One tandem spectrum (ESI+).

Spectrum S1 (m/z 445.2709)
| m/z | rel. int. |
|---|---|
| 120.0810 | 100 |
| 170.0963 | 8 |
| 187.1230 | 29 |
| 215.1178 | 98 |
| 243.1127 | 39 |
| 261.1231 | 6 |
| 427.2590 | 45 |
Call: Ion formula probably C25H37N2O5+. (p = 0.84). Elutes at 6.2 min.
Peak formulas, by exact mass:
- m/z 120.0810 C8H10N+
- m/z 170.0963 C12H12N+
- m/z 187.1230 C12H15N2+
- m/z 215.1178 C13H15N2O+
- m/z 243.1127 C14H15N2O2+
- m/z 261.1231 C14H17N2O3+ (loss of C11H20O2)
- m/z 427.2590 C25H35N2O4+ (loss of H2O)

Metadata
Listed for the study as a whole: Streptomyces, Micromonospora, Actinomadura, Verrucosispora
Instrument: Q Exactive
Material: bacterial culture crude extract
Time: 7 days
Method: Q Exactive, C18, positive mode
Extract: ethyl acetate
Medium: medium A1
Strain: PTE-034
Project: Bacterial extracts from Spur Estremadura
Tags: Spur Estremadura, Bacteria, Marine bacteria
